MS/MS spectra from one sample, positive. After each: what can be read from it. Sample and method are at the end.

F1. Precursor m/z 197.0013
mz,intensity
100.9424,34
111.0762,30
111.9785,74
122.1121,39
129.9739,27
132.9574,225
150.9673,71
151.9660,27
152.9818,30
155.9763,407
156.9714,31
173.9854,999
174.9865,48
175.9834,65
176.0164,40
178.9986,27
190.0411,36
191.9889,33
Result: Likely inorganic or metal-containing ion. Estimated probability 0.80. Retention time: 298 s.

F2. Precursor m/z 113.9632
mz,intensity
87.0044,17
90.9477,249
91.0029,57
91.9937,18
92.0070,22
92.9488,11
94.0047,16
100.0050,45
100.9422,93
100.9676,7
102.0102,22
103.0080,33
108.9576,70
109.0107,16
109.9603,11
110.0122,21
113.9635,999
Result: Likely inorganic or metal-containing ion. Estimated probability 0.80. Retention time: 301 s.

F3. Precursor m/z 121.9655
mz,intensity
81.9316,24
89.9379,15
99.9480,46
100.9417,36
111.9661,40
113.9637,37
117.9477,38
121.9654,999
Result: Likely inorganic or metal-containing ion. Estimated probability 0.80. Retention time: 302 s.

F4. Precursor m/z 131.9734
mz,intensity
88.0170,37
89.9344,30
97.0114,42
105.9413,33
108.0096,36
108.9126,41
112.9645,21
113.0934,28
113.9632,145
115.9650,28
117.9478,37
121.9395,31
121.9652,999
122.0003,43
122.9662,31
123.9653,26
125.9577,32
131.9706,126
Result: Likely inorganic or metal-containing ion. Estimated probability 0.80. Retention time: 303 s.

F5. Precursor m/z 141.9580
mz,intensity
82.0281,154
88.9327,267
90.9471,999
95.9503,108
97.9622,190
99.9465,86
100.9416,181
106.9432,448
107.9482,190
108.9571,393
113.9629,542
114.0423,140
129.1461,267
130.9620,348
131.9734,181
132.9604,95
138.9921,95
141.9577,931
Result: Likely inorganic or metal-containing ion. Estimated probability 0.80. Retention time: 306 s.

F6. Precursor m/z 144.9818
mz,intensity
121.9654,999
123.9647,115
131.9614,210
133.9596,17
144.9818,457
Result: Likely inorganic or metal-containing ion. Estimated probability 0.80. Retention time: 307 s.

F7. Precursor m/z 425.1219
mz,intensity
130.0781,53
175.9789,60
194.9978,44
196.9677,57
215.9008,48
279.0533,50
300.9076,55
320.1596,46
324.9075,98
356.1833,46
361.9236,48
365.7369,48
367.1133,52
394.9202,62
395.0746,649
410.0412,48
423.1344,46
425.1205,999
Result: C21H22NaO8+; most likely C21H22O8 as [M+Na]+. No structure assigned. Likely class: Flavonoids. This scan alone may not settle the call. Estimated probability 0.78. Retention time: 312 s.
Peak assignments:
  425.1205 precursor
  395.0746 C19H16NaO8+
  367.1133 C19H20NaO6+

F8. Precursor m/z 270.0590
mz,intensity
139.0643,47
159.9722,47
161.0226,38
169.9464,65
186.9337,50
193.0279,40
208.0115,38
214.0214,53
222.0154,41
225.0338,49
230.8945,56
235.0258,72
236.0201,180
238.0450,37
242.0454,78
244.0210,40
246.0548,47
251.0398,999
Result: Tentative formulas, best first: C11H12NO7+ (38% of fragment height). Retention time: 313 s.

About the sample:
Organism: Citrus sinensis
Mass spectrometer: maXis 4G
Preparation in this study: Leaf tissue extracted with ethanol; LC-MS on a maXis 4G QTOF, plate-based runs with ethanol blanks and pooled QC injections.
Extract: ethanol
Material: leaf
Strain: Valencia orange
Project: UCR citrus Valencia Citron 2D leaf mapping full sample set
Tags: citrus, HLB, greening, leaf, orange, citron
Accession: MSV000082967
